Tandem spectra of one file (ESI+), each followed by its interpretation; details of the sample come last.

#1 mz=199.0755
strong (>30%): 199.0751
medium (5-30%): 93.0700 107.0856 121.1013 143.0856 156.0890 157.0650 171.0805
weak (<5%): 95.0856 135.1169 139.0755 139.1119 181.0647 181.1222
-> Composition C13H11O2+; not identified further. Retention 437 s.

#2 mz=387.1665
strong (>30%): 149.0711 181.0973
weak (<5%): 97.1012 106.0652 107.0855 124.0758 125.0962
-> C19H23N4O5+; most likely C19H22N4O5 as [M+H]+. No structure assigned. Likely class: Benzene and substituted derivatives. Retention 454 s.
Fragment ions: 149.0711: C8H9N2O+ | 181.0973: C9H13N2O2+
Possible structures for C19H22N4O5 [M+H]+ (probability): COC(=O)Nc1cc(NC(=O)Nc2ccc(C)c(NC(=O)OC)c2)ccc1C 0.10 | COC(=O)Nc1ccc(C)c(NC(=O)Nc2ccc(C)c(NC(=O)OC)c2)c1 0.09 | COC(=O)Nc1cc(NC(=O)Nc2cccc(NC(=O)OC)c2C)ccc1C 0.06 | other 0.75

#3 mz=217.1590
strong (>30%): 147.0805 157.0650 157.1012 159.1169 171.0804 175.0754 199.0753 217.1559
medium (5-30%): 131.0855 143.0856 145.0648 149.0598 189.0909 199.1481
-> Mass differences fit H2O to 199.1481. Small ions: 159.1169 C12H15+, 157.1012 C12H13+, 143.0856 C11H11+, 131.0855 C10H11+. No confident formula. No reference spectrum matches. Retention 447 s.

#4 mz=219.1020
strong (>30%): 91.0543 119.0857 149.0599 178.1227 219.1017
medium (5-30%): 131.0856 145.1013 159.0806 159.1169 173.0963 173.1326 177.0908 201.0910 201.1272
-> Composition C13H15O3+; not identified further. Retention 394 s.
Fragment ions: 91.0543: C7H7+ (loss of C6H8O3) | 119.0857: C9H11+ (loss of C4H4O3) | 131.0856: C10H11+ (loss of C3H4O3) | 145.1013: C11H13+ (loss of C2H2O3) | 149.0599: C9H9O2+ (loss of C4H6O) | 159.0806: C11H11O+ (loss of C2H4O2) | 173.0963: C12H13O+ (loss of CH2O2) | 177.0908: C11H13O2+ (loss of C2H2O) | 201.0910: C13H13O2+ (loss of H2O) | 219.1017: precursor

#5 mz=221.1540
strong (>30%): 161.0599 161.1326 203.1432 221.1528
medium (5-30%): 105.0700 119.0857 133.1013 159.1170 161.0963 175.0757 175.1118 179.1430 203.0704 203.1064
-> Composition C14H21O2+; not identified further. Retention 370 s.
Fragment ions: 105.0700: C8H9+ (loss of C6H12O2) | 119.0857: C9H11+ (loss of C5H10O2) | 133.1013: C10H13+ (loss of C4H8O2) | 159.1170: C12H15+ (loss of C2H6O2) | 161.0963: C11H13O+ (loss of C3H8O) | 161.1326: C12H17+ (loss of C2H4O2) | 175.1118: C12H15O+ (loss of C2H6O) | 179.1430: C12H19O+ (loss of C2H2O) | 203.1432: C14H19O+ (loss of H2O) | 221.1528: precursor

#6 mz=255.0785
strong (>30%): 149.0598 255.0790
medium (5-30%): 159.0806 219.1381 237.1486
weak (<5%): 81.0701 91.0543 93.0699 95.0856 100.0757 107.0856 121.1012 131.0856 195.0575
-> Mass differences fit C2H4O2 to 195.0575. Small ions: 131.0856 C10H11+, 121.1012 C9H13+, 107.0856 C8H11+, 100.0757 C5H10NO+, 95.0856 C7H11+, 93.0699 C7H9+, 91.0543 C7H7+, 81.0701 C6H9+. No confident formula. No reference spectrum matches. Retention 439 s.

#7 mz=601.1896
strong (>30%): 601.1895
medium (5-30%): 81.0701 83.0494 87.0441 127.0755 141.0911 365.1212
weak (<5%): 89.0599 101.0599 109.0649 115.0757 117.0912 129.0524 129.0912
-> Tentative composition C28H34NaO13+. Retention 436 s.
Fragment ions: 81.0701: C6H9+ | 83.0494: C5H7O+ | 87.0441: C4H7O2+ | 89.0599: C4H9O2+ | 101.0599: C5H9O2+ | 109.0649: C7H9O+ | 115.0757: C6H11O2+ | 117.0912: C6H13O2+ | 127.0755: C7H11O2+ | 129.0524: C4H10NaO3+ | 129.0912: C7H13O2+ | 141.0911: C8H13O2+ | 365.1212: C16H22NaO8+ | 601.1895: precursor

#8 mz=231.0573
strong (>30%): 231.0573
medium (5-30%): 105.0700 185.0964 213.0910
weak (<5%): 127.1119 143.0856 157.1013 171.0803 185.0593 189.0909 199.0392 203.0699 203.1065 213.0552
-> Small ions: 143.0856 C11H11+, 105.0700 C8H9+. No confident formula. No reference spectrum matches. Retention 414 s.

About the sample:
Source given for the study: environmental samples
MS platform: Q Exactive
Run details: material: aerosol filter extract
Title: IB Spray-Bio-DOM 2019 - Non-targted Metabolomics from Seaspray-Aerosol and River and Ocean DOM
